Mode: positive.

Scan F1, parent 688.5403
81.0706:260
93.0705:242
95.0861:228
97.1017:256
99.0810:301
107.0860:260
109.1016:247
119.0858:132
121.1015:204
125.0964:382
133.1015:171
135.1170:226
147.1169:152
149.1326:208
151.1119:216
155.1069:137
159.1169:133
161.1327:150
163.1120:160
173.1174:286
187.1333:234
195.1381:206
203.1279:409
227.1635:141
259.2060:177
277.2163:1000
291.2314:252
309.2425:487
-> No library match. Formula: undetermined. By mass alone: 163.1120 C11H15O+, 161.1327 C12H17+, 159.1169 C12H15+, 155.1069 C9H15O2+, 151.1119 C10H15O+, 149.1326 C11H17+, 147.1169 C11H15+, 135.1170 C10H15+, 133.1015 C10H13+, 125.0964 C8H13O+, 121.1015 C9H13+, 119.0858 C9H11+, 109.1016 C8H13+, 107.0860 C8H11+, 99.0810 C6H11O+, 97.1017 C7H13+, 95.0861 C7H11+, 93.0705 C7H9+, 81.0706 C6H9+. RT 9.9 min.

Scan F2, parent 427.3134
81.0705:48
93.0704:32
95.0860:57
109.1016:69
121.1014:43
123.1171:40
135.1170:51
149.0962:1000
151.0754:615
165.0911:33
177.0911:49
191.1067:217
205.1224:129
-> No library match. Formula: undetermined. By mass alone: 135.1170 C10H15+, 109.1016 C8H13+, 95.0860 C7H11+. RT 9.7 min.

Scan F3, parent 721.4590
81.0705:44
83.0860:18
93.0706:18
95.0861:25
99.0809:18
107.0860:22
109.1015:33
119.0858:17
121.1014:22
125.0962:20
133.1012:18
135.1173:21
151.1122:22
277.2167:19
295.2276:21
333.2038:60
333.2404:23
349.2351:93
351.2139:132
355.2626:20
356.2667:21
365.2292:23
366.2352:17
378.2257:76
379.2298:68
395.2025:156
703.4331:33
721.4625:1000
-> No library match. Formula: undetermined. By mass alone: 151.1122 C10H15O+, 135.1173 C10H15+, 133.1012 C10H13+, 125.0962 C8H13O+, 121.1014 C9H13+, 119.0858 C9H11+, 109.1015 C8H13+, 107.0860 C8H11+, 99.0809 C6H11O+, 95.0861 C7H11+, 93.0706 C7H9+, 83.0860 C6H11+, 81.0705 C6H9+. RT 10.1 min.

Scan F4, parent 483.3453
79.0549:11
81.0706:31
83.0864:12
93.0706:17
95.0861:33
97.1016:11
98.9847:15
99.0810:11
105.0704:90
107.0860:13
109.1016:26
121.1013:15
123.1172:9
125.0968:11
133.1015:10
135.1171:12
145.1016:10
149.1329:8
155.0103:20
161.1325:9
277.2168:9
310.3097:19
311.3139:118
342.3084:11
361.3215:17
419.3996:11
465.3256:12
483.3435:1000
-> Ion formula probably C29H48NaO4+. This ion alone may not settle the call. RT 9.7 min.
Annotated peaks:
- 79.0549 C6H7+
- 81.0706 C6H9+
- 83.0864 C6H11+
- 93.0706 C7H9+
- 95.0861 C7H11+
- 97.1016 C7H13+
- 99.0810 C6H11O+
- 105.0704 C8H9+
- 107.0860 C8H11+
- 109.1016 C8H13+
- 121.1013 C9H13+
- 123.1172 C9H15+
- 125.0968 C8H13O+
- 133.1015 C10H13+
- 135.1171 C10H15+
- 145.1016 C11H13+
- 149.1329 C11H17+
- 161.1325 C12H17+
- 277.2168 C18H29O2+
- 483.3435 C29H48NaO4+ (precursor)

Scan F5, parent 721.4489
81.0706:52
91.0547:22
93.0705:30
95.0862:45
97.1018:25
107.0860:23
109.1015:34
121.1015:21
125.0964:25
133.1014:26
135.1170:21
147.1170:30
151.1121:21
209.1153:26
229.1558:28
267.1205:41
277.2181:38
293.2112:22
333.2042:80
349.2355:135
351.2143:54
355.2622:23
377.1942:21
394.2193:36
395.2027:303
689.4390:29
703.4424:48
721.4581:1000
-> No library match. Tentative formulas, best first: C35H65N2O13+ 0.10. By mass alone: 151.1121 C10H15O+, 147.1170 C11H15+, 135.1170 C10H15+, 133.1014 C10H13+, 125.0964 C8H13O+, 121.1015 C9H13+, 109.1015 C8H13+, 107.0860 C8H11+, 97.1018 C7H13+, 95.0862 C7H11+, 93.0705 C7H9+, 91.0547 C7H7+, 81.0706 C6H9+. RT 10.0 min.

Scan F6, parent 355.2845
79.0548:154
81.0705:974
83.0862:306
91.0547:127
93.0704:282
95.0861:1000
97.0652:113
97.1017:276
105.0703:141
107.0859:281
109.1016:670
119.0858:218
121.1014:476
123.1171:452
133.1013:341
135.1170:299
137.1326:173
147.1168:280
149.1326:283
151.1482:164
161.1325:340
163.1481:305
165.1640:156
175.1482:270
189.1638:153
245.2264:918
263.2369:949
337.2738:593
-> C21H39O4+; most likely C21H38O4 as [M+H]+. No structure assigned. RT 10.1 min.
Annotated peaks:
- 79.0548 C6H7+
- 81.0705 C6H9+
- 83.0862 C6H11+
- 91.0547 C7H7+
- 93.0704 C7H9+
- 95.0861 C7H11+
- 97.0652 C6H9O+
- 97.1017 C7H13+
- 105.0703 C8H9+
- 107.0859 C8H11+
- 109.1016 C8H13+
- 119.0858 C9H11+
- 121.1014 C9H13+
- 123.1171 C9H15+
- 133.1013 C10H13+
- 135.1170 C10H15+
- 137.1326 C10H17+
- 147.1168 C11H15+
- 149.1326 C11H17+
- 151.1482 C11H19+
- 161.1325 C12H17+
- 163.1481 C12H19+
- 165.1640 C12H21+
- 175.1482 C13H19+
- 189.1638 C14H21+
- 245.2264 C18H29+
- 263.2369 C18H31O+
- 337.2738 C21H37O3+

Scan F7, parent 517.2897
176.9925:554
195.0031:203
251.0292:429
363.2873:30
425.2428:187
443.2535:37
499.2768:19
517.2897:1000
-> A weak lead: LPG O-18:2, C24H47O8P, [M+Na]+. RT 9.8 min.
Annotated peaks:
- 176.9925 C3H7NaO5P+
- 195.0031 C3H9NaO6P+
- 251.0292 C6H13NaO7P+
- 363.2873 C21H40NaO3+
- 425.2428 C21H39NaO5P+
- 443.2535 C21H41NaO6P+
- 517.2897 C24H47NaO8P+ (precursor)

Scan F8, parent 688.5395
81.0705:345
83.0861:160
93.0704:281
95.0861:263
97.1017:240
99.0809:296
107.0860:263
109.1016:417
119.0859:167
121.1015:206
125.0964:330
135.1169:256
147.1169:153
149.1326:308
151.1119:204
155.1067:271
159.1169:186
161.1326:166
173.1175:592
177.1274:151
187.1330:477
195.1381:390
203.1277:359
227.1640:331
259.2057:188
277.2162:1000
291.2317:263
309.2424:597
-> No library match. Formula: undetermined. By mass alone: 173.1175 C9H17O3+, 161.1326 C12H17+, 159.1169 C12H15+, 151.1119 C10H15O+, 149.1326 C11H17+, 147.1169 C11H15+, 135.1169 C10H15+, 125.0964 C8H13O+, 121.1015 C9H13+, 119.0859 C9H11+, 109.1016 C8H13+, 107.0860 C8H11+, 99.0809 C6H11O+, 97.1017 C7H13+, 95.0861 C7H11+, 93.0704 C7H9+, 83.0861 C6H11+, 81.0705 C6H9+. RT 10.0 min.

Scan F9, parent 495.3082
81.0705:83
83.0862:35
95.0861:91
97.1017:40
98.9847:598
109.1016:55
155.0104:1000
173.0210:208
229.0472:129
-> C24H48O8P+; most likely C24H47O8P as [M+H]+. No structure assigned. Class: Glycerophospholipids. RT 9.8 min.
Annotated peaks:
- 81.0705 C6H9+
- 95.0861 C7H11+
- 97.1017 C7H13+
- 98.9847 H4O4P+
- 109.1016 C8H13+
- 155.0104 C3H8O5P+
- 173.0210 C3H10O6P+
- 229.0472 C6H14O7P+

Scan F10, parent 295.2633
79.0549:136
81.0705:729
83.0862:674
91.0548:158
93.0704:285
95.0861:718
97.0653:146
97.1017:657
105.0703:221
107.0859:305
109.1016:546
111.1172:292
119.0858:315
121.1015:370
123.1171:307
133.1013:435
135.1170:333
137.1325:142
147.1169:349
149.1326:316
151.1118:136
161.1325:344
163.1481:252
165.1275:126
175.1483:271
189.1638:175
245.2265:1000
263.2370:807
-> C19H35O2+; most likely C19H34O2 as [M+H]+. No structure assigned. Class: Fatty Acyls. RT 10.2 min.
Annotated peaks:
- 79.0549 C6H7+
- 81.0705 C6H9+
- 83.0862 C6H11+
- 91.0548 C7H7+
- 93.0704 C7H9+
- 95.0861 C7H11+
- 97.0653 C6H9O+
- 97.1017 C7H13+
- 105.0703 C8H9+
- 107.0859 C8H11+
- 109.1016 C8H13+
- 111.1172 C8H15+
- 119.0858 C9H11+
- 121.1015 C9H13+
- 123.1171 C9H15+
- 133.1013 C10H13+
- 135.1170 C10H15+
- 137.1325 C10H17+
- 147.1169 C11H15+
- 149.1326 C11H17+
- 151.1118 C10H15O+
- 161.1325 C12H17+
- 163.1481 C12H19+
- 165.1275 C11H17O+
- 245.2265 C18H29+
- 263.2370 C18H31O+

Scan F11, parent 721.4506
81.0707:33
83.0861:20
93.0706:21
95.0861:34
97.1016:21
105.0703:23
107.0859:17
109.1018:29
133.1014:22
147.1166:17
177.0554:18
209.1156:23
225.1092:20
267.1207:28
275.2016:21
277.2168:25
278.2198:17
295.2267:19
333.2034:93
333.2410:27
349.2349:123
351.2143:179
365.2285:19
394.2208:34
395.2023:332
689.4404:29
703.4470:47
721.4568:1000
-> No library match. Formula: undetermined. By mass alone: 147.1166 C11H15+, 133.1014 C10H13+, 109.1018 C8H13+, 107.0859 C8H11+, 105.0703 C8H9+, 97.1016 C7H13+, 95.0861 C7H11+, 93.0706 C7H9+, 83.0861 C6H11+, 81.0707 C6H9+. RT 10.0 min.

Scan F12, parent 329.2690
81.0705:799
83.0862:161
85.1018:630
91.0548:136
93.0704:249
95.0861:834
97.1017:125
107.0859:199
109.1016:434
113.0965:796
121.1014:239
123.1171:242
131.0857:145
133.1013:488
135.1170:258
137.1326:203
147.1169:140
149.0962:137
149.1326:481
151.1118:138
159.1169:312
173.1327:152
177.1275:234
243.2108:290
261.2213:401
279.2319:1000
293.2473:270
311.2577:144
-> A weak lead: FA 18:1;O2 methyl ester, C19H36O4, [M+H]+. RT 9.7 min.
Annotated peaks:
- 81.0705 C6H9+
- 83.0862 C6H11+
- 85.1018 C6H13+
- 91.0548 C7H7+
- 93.0704 C7H9+
- 95.0861 C7H11+
- 97.1017 C7H13+
- 107.0859 C8H11+
- 109.1016 C8H13+
- 113.0965 C7H13O+
- 121.1014 C9H13+
- 123.1171 C9H15+
- 131.0857 C10H11+
- 133.1013 C10H13+
- 135.1170 C10H15+
- 137.1326 C10H17+
- 147.1169 C11H15+
- 149.0962 C10H13O+
- 149.1326 C11H17+
- 151.1118 C10H15O+
- 159.1169 C12H15+
- 173.1327 C13H17+
- 177.1275 C12H17O+
- 243.2108 C18H27+
- 261.2213 C18H29O+
- 279.2319 C18H31O2+
- 293.2473 C19H33O2+
- 311.2577 C19H35O3+

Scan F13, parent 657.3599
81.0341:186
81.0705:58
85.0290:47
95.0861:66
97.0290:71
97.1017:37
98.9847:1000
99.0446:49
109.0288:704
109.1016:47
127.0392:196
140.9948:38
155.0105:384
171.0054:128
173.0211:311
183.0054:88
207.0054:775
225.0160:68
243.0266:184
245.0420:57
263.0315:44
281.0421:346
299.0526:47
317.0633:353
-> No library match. Tentative formulas, best first: C35H54NaO10+ 0.17. By mass alone: 127.0392 C6H7O3+, 109.0288 C6H5O2+, 97.0290 C5H5O2+, 95.0861 C7H11+, 81.0705 C6H9+, 81.0341 C5H5O+. RT 9.7 min.

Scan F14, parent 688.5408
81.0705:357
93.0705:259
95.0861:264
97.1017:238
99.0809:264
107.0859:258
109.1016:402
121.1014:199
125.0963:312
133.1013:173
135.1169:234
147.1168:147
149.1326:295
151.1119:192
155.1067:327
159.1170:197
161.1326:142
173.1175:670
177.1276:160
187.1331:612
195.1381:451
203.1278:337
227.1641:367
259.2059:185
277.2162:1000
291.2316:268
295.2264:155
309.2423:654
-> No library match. Formula: undetermined. By mass alone: 173.1175 C9H17O3+, 161.1326 C12H17+, 159.1170 C12H15+, 149.1326 C11H17+, 147.1168 C11H15+, 135.1169 C10H15+, 133.1013 C10H13+, 125.0963 C8H13O+, 121.1014 C9H13+, 109.1016 C8H13+, 107.0859 C8H11+, 99.0809 C6H11O+, 97.1017 C7H13+, 95.0861 C7H11+, 93.0705 C7H9+, 81.0705 C6H9+. RT 10.1 min.

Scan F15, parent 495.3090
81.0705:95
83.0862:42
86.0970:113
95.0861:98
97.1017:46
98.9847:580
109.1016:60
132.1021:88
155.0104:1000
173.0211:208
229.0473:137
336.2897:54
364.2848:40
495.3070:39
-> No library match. Formula: undetermined. By mass alone: 132.1021 C6H14NO2+, 109.1016 C8H13+, 95.0861 C7H11+, 86.0970 C5H12N+, 81.0705 C6H9+. RT 10.0 min.

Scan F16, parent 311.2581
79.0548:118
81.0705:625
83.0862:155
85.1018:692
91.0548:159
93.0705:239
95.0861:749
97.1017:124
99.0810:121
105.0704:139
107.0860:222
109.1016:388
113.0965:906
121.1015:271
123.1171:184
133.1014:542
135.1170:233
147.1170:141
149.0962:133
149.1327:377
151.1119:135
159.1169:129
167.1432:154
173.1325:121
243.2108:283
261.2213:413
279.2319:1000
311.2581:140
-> A weak lead: FA 18:2;O methyl ester, C19H34O3, [M+H]+. RT 9.7 min.
Annotated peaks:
- 79.0548 C6H7+
- 81.0705 C6H9+
- 83.0862 C6H11+
- 85.1018 C6H13+
- 91.0548 C7H7+
- 93.0705 C7H9+
- 95.0861 C7H11+
- 97.1017 C7H13+
- 99.0810 C6H11O+
- 105.0704 C8H9+
- 107.0860 C8H11+
- 109.1016 C8H13+
- 113.0965 C7H13O+
- 121.1015 C9H13+
- 123.1171 C9H15+
- 133.1014 C10H13+
- 135.1170 C10H15+
- 147.1170 C11H15+
- 149.0962 C10H13O+
- 149.1327 C11H17+
- 151.1119 C10H15O+
- 159.1169 C12H15+
- 167.1432 C11H19O+
- 243.2108 C18H27+
- 261.2213 C18H29O+
- 279.2319 C18H31O2+
- 311.2581 C19H35O3+ (precursor)

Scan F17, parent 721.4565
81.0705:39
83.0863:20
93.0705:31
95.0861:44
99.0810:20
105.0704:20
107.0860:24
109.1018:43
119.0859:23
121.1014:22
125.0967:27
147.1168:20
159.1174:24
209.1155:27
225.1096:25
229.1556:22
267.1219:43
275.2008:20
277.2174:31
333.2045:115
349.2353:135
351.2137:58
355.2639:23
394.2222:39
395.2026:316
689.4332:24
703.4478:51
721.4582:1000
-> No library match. Formula: undetermined. Precursor loses H2O to 703.4478. By mass alone: 159.1174 C12H15+, 147.1168 C11H15+, 125.0967 C8H13O+, 121.1014 C9H13+, 119.0859 C9H11+, 109.1018 C8H13+, 107.0860 C8H11+, 105.0704 C8H9+, 99.0810 C6H11O+, 95.0861 C7H11+, 93.0705 C7H9+, 83.0863 C6H11+, 81.0705 C6H9+. RT 10.0 min.

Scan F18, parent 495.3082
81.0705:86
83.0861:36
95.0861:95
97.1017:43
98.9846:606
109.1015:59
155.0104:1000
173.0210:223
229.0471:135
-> C24H48O8P+; most likely C24H47O8P as [M+H]+. No structure assigned. RT 9.9 min.
Annotated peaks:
- 81.0705 C6H9+
- 95.0861 C7H11+
- 97.1017 C7H13+
- 98.9846 H4O4P+
- 109.1015 C8H13+
- 155.0104 C3H8O5P+
- 173.0210 C3H10O6P+
- 229.0471 C6H14O7P+

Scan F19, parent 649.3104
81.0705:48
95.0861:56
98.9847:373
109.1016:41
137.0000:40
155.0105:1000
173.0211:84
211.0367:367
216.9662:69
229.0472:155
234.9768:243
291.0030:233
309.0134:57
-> Ion formula probably C27H55O13P2+. RT 9.6 min.
Annotated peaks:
- 81.0705 C6H9+
- 95.0861 C7H11+
- 98.9847 H4O4P+
- 109.1016 C8H13+
- 155.0105 C3H8O5P+
- 173.0211 C3H10O6P+
- 211.0367 C6H12O6P+
- 216.9662 C3H7O7P2+
- 229.0472 C6H14O7P+
- 234.9768 C3H9O8P2+
- 291.0030 C6H13O9P2+
- 309.0134 C6H15O10P2+

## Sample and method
Organism: Mus musculus
MS platform: Q Exactive
Study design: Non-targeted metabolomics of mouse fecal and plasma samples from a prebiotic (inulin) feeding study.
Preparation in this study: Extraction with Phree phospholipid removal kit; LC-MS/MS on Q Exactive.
Extract: Phree phospholipid removal kit
Treatment: inulin prebiotic
Material: feces
Title: Plasma and Fecal Samples
Keywords: metabolomics, plasma
